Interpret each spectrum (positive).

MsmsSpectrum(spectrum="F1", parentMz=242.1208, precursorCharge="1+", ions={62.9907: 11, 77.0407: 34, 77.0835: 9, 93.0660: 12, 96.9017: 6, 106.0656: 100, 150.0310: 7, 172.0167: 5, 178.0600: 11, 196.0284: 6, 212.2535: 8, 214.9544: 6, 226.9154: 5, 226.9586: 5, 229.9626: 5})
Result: Best ion formula, uncertain: C12H20NO2S+. This scan alone may not settle the call. tR 420 s.

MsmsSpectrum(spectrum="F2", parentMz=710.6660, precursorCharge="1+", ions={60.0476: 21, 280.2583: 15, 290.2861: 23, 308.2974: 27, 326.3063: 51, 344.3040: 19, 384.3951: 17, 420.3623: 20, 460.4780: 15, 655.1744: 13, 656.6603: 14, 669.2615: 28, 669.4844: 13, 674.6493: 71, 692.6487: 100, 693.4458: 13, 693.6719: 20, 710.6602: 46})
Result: The ion is C44H88NO5+. tR 441 s.

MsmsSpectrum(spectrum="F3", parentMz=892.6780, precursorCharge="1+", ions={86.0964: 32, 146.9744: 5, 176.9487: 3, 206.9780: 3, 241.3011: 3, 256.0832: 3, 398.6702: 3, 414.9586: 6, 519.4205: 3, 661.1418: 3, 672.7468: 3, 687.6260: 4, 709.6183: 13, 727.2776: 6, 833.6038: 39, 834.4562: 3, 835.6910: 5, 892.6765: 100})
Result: Best ion formula, uncertain: C52H95NO8P+. tR 454 s.

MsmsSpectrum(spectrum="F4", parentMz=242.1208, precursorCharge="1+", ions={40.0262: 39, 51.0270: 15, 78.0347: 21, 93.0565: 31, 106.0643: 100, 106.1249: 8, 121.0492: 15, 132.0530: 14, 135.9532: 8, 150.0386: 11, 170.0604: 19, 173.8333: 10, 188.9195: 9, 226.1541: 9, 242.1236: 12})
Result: Best ion formula, uncertain: C12H20NO2S+. tR 457 s.

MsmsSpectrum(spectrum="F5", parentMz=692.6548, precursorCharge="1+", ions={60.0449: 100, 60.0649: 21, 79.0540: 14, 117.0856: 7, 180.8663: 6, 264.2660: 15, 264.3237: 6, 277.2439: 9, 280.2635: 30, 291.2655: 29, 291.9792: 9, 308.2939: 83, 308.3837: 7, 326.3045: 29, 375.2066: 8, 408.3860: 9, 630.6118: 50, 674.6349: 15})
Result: Ion C44H86NO4+, likely [M+H]+ of C44H85NO4; structure open. Class: Sphingolipids. (p = 0.81). tR 470 s.
Peak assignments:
- 60.0449 C2H6NO+
- 79.0540 C6H7+
- 308.2939 C20H38NO+
- 326.3045 C20H40NO2+

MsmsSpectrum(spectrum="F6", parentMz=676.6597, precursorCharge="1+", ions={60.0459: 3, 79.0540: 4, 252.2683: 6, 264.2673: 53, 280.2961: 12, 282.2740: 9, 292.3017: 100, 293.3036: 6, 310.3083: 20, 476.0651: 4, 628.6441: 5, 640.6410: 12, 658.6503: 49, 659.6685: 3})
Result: Best ion formula, uncertain: C44H86NO3+. This scan alone may not settle the call. tR 503 s.

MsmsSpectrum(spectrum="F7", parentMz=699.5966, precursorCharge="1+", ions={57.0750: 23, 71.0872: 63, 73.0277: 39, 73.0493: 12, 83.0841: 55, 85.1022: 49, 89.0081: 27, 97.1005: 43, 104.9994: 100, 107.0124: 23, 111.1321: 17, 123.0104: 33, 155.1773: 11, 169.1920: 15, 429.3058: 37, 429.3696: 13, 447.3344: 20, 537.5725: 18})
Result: Not annotated. tR 511 s.

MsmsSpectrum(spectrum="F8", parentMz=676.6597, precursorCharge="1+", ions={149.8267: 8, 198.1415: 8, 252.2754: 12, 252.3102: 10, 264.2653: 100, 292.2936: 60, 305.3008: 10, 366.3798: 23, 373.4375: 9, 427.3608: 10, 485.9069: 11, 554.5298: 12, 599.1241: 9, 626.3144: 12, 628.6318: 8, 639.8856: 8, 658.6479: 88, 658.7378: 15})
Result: Best ion formula, uncertain: C44H86NO3+. Much of the strong signal is not assigned to this ion. tR 511 s.

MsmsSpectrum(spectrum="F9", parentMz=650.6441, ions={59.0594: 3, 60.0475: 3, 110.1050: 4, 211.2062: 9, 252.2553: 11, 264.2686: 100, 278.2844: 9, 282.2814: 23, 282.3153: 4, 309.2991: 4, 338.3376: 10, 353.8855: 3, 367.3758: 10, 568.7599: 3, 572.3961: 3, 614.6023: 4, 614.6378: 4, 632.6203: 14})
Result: The ion is C42H84NO3+. tR 512 s.

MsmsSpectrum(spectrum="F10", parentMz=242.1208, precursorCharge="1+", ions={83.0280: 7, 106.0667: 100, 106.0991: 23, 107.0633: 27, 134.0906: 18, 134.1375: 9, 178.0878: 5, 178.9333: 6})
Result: Best ion formula, uncertain: C12H20NO2S+. Much of the strong signal is not assigned to this ion. tR 528 s.

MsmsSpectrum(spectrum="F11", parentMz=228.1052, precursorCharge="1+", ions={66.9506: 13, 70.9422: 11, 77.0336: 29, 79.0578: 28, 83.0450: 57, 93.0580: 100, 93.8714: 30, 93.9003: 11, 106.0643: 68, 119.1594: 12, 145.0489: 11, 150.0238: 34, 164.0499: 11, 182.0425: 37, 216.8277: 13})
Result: No annotation. tR 531 s.

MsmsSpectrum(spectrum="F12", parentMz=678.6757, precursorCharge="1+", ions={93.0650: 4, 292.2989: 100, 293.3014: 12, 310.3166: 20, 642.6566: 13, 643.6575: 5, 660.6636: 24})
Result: Probably Cer 44:1;O2, C44H87NO3, as [M+H]+. (p = 0.78). tR 539 s.
Peak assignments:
- 292.2989 C20H38N+
- 660.6636 C44H86NO2+ loss of H2O

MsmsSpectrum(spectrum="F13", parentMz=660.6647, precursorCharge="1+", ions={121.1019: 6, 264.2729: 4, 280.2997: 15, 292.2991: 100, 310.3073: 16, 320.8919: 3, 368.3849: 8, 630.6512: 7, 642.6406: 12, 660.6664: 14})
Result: Probably Cer 44:1;O2, C44H87NO3, as [M+H-H2O]+. (p = 0.78). tR 540 s.
Peak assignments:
- 292.2991 C20H38N+
- 630.6512 C43H84NO+ loss of CH2O
- 660.6664 C44H86NO2+ (precursor)

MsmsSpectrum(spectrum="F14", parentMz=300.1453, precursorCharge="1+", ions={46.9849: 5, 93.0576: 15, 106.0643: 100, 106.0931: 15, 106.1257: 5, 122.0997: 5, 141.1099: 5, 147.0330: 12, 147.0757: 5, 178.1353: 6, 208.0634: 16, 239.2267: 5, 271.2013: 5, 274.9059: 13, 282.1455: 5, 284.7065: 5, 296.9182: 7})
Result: Not annotated. tR 553 s.

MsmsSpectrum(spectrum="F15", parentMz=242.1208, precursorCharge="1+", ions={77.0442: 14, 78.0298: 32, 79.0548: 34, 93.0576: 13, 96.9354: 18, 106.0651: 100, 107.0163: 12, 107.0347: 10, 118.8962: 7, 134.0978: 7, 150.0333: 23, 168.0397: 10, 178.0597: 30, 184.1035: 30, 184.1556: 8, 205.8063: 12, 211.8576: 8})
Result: Unknown. tR 554 s.

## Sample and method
Preparation in this study: Tissue extracted with acetonitrile:isopropanol:water (3:3:2), dried and resuspended in 50% acetonitrile; Q-TOF LC-MS/MS, positive mode.
Run type: pooled QC
Method: Q-TOF LC-MS/MS positive mode
Data set: Metabolomics Workbench ST000330 - GNPS - Effects of Zinc on GI tract metabolites (Part 1: Esophagus)
